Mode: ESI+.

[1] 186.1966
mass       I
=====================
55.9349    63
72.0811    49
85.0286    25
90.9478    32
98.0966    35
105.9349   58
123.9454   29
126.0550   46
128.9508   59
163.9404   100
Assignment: Ion formula probably C10H24N3+. The call may need more than this one scan. Some main peaks are unassigned, so the spectrum may be mixed. Elutes at 0.0 min.

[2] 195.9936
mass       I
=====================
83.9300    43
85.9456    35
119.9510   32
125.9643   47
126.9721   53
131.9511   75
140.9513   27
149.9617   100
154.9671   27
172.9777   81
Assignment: Reads as inorganic or metal-containing ion. Elutes at 0.2 min.

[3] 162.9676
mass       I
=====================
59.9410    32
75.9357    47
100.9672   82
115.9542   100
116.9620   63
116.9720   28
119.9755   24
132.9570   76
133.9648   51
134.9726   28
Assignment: Reads as inorganic or metal-containing ion. Elutes at 0.2 min.

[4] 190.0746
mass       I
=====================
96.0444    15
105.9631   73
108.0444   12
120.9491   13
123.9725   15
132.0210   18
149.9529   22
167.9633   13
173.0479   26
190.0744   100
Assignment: Precursor loses NH3 to 173.0479. By mass alone: 96.0444 C5H6NO+. Formula: undetermined. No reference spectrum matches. Elutes at 0.2 min.

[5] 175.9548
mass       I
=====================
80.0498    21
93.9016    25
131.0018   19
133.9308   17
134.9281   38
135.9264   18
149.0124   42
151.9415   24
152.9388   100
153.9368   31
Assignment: Reads as inorganic or metal-containing ion. Elutes at 0.3 min.

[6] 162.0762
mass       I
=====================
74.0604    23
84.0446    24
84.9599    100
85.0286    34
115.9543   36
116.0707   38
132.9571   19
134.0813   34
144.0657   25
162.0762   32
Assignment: Ion formula C6H12NO4+; adduct and structure open. Elutes at 0.3 min.
Annotated peaks: 74.0604 C3H8NO+ (loss of C3H4O3); 84.0446 C4H6NO+ (loss of C2H6O3); 85.0286 C4H5O2+ (loss of C2H7NO2); 116.0707 C5H10NO2+ (loss of CH2O2); 134.0813 C5H12NO3+ (loss of CO); 144.0657 C6H10NO3+ (loss of H2O); 162.0762 C6H12NO4+ precursor

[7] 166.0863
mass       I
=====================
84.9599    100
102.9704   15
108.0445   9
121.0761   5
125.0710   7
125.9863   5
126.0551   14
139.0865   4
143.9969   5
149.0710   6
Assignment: Ion formula C9H12NO2+; adduct and structure open. A better scan would help confirm this. Some main peaks are unassigned, so the spectrum may be mixed. Elutes at 0.7 min.

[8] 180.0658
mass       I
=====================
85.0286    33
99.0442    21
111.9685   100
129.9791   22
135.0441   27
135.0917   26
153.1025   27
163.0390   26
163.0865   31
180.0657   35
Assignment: Ion formula C9H10NO3+; adduct and structure open. Elutes at 1.1 min.
Annotated peaks: 85.0286 C4H5O2+ (loss of C5H5NO); 99.0442 C5H7O2+ (loss of C4H3NO); 135.0441 C8H7O2+ (loss of CH3NO); 163.0390 C9H7O3+ (loss of NH3); 180.0657 C9H10NO3+ precursor

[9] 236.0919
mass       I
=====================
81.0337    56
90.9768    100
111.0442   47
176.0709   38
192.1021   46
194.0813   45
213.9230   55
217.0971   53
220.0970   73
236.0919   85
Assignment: Ion formula probably C12H14NO4+. Elutes at 1.4 min.
Candidates for C12H13NO4 [M+H]+, with the chance of each: 0.13 3,7-dimethoxy-2-methyl-1,4-benzoxazine-4-carbaldehyde, COC1=C(C)Oc2cc(OC)ccc2N1C=O; 0.03 4-(3-oxo-1,4-benzoxazin-4-yl)butanoic acid, O=C(O)CCCN1C(=O)COc2ccccc21; 0.84 something else
Annotated peaks: 81.0337 C5H5O+; 111.0442 C6H7O2+; 176.0709 C10H10NO2+ (loss of C2H4O2); 192.1021 C11H14NO2+ (loss of CO2); 194.0813 C10H12NO3+ (loss of C2H2O); 236.0919 C12H14NO4+ precursor

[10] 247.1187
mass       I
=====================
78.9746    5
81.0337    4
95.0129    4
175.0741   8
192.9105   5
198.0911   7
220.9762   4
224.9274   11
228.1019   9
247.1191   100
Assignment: By mass alone: 81.0337 C5H5O+. Formula: undetermined. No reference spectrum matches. Elutes at 1.5 min.

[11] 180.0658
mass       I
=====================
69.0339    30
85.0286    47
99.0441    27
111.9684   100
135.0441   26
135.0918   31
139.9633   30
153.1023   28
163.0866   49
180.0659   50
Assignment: Precursor loses CH3NO to 135.0441. By mass alone: 99.0441 C5H7O2+, 85.0286 C4H5O2+, 69.0339 C4H5O+. Formula: undetermined. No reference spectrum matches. Elutes at 1.5 min.

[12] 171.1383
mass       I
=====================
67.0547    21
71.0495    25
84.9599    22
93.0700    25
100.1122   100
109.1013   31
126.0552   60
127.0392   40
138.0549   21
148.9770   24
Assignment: Ion formula C10H19O2+; adduct and structure open. A better scan would help confirm this. Some main peaks are unassigned, so the spectrum may be mixed. Elutes at 2.0 min.

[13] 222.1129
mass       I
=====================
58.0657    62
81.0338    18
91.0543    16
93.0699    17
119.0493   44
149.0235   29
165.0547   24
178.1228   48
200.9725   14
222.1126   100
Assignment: C12H16NO3+; most likely C12H15NO3 as [M+H]+. No structure assigned. Elutes at 2.1 min.
Annotated peaks: 58.0657 C3H8N+; 81.0338 C5H5O+; 91.0543 C7H7+; 93.0699 C7H9+; 119.0493 C8H7O+; 149.0235 C8H5O3+ (loss of C4H11N); 165.0547 C9H9O3+ (loss of C3H7N); 178.1228 C11H16NO+ (loss of CO2); 222.1126 C12H16NO3+ precursor

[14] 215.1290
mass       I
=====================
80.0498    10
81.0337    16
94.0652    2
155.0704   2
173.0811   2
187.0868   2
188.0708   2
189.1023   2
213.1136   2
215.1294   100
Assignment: Precursor loses C3H6 to 173.0811. By mass alone: 173.0811 C8H13O4+, 155.0704 C8H11O3+, 94.0652 C6H8N+, 81.0337 C5H5O+, 80.0498 C5H6N+. Formula: undetermined. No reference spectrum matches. Elutes at 2.2 min.

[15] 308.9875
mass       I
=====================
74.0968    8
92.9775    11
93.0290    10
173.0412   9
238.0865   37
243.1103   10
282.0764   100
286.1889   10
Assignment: Ion formula probably C9H10KN4O2S2+. This ion alone may not settle the call. Some main peaks are unassigned, so the spectrum may be mixed. Elutes at 2.4 min.

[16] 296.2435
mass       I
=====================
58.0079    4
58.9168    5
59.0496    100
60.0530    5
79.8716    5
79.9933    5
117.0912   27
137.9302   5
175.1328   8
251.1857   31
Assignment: Ion formula probably C14H34NO5+. Elutes at 2.6 min.
Candidates for C14H30O5 [M+NH4]+, with the chance of each: 0.27 CCOCC(C)OCC(C)OCC(C)OCC(C)O; 0.08 2-[2-[2-(2-ethoxypropoxy)propoxy]propoxy]propan-1-ol, CCOC(C)COC(C)COC(C)COC(C)CO; 0.03 CCOCCCOCCCOCCCOCCCO (in silico); 0.62 something else
Annotated peaks: 59.0496 C3H7O+; 117.0912 C6H13O2+; 251.1857 C12H27O5+ (loss of C2H7N)

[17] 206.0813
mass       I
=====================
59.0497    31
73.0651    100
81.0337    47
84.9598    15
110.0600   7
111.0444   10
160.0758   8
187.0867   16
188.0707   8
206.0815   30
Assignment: Ion formula C11H12NO3+; adduct and structure open. Elutes at 2.6 min.

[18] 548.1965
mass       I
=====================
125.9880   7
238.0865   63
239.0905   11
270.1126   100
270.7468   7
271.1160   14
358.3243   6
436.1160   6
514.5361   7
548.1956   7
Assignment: Formula: undetermined. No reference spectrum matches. Elutes at 2.8 min.

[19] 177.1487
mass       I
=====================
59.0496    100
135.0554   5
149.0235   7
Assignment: C9H21O3+; most likely C9H20O3 as [M+H]+. No structure assigned. Likely class: Organooxygen compounds. Elutes at 2.9 min.
Candidates for C9H20O3 [M+H]+, with the chance of each: 0.21 1-(1-propoxypropan-2-yloxy)propan-2-ol, CCCOCC(C)OCC(C)O; 0.79 something else
Annotated peaks: 59.0496 C3H7O+

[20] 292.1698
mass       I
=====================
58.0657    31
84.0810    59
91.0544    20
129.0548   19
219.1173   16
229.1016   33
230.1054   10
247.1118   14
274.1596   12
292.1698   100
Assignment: C20H22NO+; most likely C20H21NO as [M+H]+. No structure assigned. Likely class: Dibenzocycloheptenes. Elutes at 3.2 min.
Candidates for C20H21NO [M+H]+, with the chance of each: 0.24 CN(C)CCC=C1c2ccccc2C2OC2c2ccccc21; 0.14 CN(C)CCC=C1c2ccccc2CC(=O)c2ccccc21 (in silico); 0.62 something else
Annotated peaks: 58.0657 C3H8N+; 84.0810 C5H10N+; 91.0544 C7H7+; 219.1173 C17H15+ (loss of C3H7NO); 229.1016 C18H13+ (loss of C2H9NO); 247.1118 C18H15O+ (loss of C2H7N); 274.1596 C20H20N+ (loss of H2O); 292.1698 C20H22NO+ precursor

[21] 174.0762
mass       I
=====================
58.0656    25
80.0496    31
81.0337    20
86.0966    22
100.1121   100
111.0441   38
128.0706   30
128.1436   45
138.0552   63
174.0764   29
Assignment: Ion formula probably C7H12NO4+. Elutes at 3.3 min.
Annotated peaks: 58.0656 C3H8N+; 80.0496 C5H6N+ (loss of C2H6O4); 81.0337 C5H5O+ (loss of C2H7NO3); 86.0966 C5H12N+ (loss of C2O4); 111.0441 C6H7O2+ (loss of CH5NO2); 128.0706 C6H10NO2+ (loss of CH2O2); 138.0552 C7H8NO2+ (loss of 2 H2O); 174.0764 C7H12NO4+ precursor

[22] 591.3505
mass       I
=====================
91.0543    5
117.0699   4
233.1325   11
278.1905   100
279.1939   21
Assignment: Formula: undetermined. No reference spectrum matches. Elutes at 3.6 min.

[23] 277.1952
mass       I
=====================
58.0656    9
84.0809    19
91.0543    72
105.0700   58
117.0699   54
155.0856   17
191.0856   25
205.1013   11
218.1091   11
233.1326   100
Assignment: Reads as calcium adduct ion (CaC15H29N2+). Elutes at 3.6 min.

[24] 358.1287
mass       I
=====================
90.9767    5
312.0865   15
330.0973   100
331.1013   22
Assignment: C19H20NO6+; most likely C19H19NO6 as [M+H]+. No structure assigned. Elutes at 3.8 min.
Annotated peaks: 312.0865 C17H14NO5+ (loss of C2H6O); 330.0973 C17H16NO6+ (loss of C2H4)

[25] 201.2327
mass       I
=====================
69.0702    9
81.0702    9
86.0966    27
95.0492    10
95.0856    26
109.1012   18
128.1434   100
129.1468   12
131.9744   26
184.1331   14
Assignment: C12H29N2+; most likely C12H28N2 as [M+H]+. No structure assigned. Elutes at 4.0 min.
Candidates for C12H28N2 [M+H]+, with the chance of each: 0.34 N,N,N',N'-tetraethylbutane-1,4-diamine, CCN(CC)CCCCN(CC)CC; 0.66 something else
Annotated peaks: 69.0702 C5H9+; 81.0702 C6H9+; 86.0966 C5H12N+; 95.0856 C7H11+; 109.1012 C8H13+ (loss of C4H16N2); 128.1434 C8H18N+ (loss of C4H11N)

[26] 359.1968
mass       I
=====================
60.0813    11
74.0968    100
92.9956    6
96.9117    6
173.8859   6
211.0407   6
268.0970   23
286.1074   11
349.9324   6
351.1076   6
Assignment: By mass alone: 74.0968 C4H12N+, 60.0813 C3H10N+. Candidate ion formulas, none certain: C20H27N2O4+, score 0.27. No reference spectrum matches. Elutes at 4.1 min.

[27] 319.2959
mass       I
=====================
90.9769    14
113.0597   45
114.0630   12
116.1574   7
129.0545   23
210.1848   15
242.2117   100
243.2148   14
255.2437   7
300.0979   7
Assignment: By mass alone: 113.0597 C6H9O2+. Candidate ion formulas, none certain: C17H39N2O3+, score 0.20. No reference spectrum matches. Elutes at 4.4 min.

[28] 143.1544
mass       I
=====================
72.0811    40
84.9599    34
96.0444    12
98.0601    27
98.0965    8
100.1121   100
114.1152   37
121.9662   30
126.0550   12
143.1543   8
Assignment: C8H19N2+; most likely C8H18N2 as [M+H]+. No structure assigned. Elutes at 4.7 min.
Annotated peaks: 72.0811 C4H10N+ (loss of C4H9N); 98.0965 C6H12N+ (loss of C2H7N); 100.1121 C6H14N+ (loss of C2H5N); 143.1543 C8H19N2+ precursor

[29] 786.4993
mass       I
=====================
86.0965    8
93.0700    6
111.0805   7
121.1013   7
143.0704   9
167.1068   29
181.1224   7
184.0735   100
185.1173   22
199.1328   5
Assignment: By mass alone: 167.1068 C10H15O2+, 143.0704 C7H11O3+, 121.1013 C9H13+, 111.0805 C7H11O+, 93.0700 C7H9+, 86.0965 C5H12N+. Formula: undetermined. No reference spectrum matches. Elutes at 5.9 min.

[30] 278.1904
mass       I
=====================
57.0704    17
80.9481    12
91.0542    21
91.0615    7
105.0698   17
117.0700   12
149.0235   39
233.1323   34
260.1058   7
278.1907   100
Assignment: Ion formula C20H24N+; adduct and structure open. Elutes at 6.3 min.
Annotated peaks: 57.0704 C4H9+; 91.0542 C7H7+; 105.0698 C8H9+; 117.0700 C9H9+; 233.1323 C18H17+ (loss of C2H7N); 278.1907 C20H24N+ precursor

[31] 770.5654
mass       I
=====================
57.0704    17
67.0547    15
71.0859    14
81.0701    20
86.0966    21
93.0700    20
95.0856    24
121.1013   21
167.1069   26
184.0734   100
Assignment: By mass alone: 167.1069 C10H15O2+, 121.1013 C9H13+, 95.0856 C7H11+, 93.0700 C7H9+, 86.0966 C5H12N+, 81.0701 C6H9+, 71.0859 C5H11+, 67.0547 C5H7+. Formula: undetermined. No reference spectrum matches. Elutes at 7.1 min.

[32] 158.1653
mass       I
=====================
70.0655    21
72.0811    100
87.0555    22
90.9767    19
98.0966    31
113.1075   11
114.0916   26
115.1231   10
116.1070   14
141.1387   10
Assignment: C8H20N3+; most likely C8H19N3 as [M+H]+. No structure assigned. Elutes at 7.2 min.
Annotated peaks: 70.0655 C4H8N+ (loss of C4H12N2); 72.0811 C4H10N+ (loss of C4H10N2); 98.0966 C6H12N+ (loss of C2H8N2); 113.1075 C6H13N2+ (loss of C2H7N); 115.1231 C6H15N2+ (loss of C2H5N); 141.1387 C8H17N2+ (loss of NH3)

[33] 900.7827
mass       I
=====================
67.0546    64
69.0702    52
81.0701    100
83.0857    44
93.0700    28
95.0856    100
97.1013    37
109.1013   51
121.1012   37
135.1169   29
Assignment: By mass alone: 135.1169 C10H15+, 121.1012 C9H13+, 109.1013 C8H13+, 97.1013 C7H13+, 95.0856 C7H11+, 93.0700 C7H9+, 83.0857 C6H11+, 81.0701 C6H9+, 69.0702 C5H9+, 67.0546 C5H7+. Formula: undetermined. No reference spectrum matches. Elutes at 8.0 min.

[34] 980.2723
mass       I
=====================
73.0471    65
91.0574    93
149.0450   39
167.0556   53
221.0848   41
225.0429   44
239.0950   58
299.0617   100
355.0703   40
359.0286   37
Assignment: By mass alone: 149.0450 C5H9O5+. Formula: undetermined. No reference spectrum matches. Elutes at 8.1 min.

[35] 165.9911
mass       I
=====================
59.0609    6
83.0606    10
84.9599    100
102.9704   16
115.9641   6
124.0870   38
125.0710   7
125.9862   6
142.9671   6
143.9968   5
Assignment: Reads as inorganic or metal-containing ion. A better scan would help confirm this. Elutes at 8.2 min.

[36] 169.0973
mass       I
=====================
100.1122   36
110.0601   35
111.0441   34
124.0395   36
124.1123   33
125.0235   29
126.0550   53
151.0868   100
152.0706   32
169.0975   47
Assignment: C8H13N2O2+; most likely C8H12N2O2 as [M+H]+. No structure assigned. Elutes at 8.7 min.
Annotated peaks: 110.0601 C6H8NO+ (loss of C2H5NO); 111.0441 C6H7O2+ (loss of C2H6N2); 124.0395 C6H6NO2+ (loss of C2H7N); 126.0550 C6H8NO2+ (loss of C2H5N); 151.0868 C8H11N2O+ (loss of H2O); 152.0706 C8H10NO2+ (loss of NH3); 169.0975 C8H13N2O2+ precursor

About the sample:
Acquired on: Q Exactive
Study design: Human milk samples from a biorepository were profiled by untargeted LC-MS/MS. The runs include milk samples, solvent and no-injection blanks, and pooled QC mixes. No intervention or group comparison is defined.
Run type: pooled QC
Method: pooled QC mix
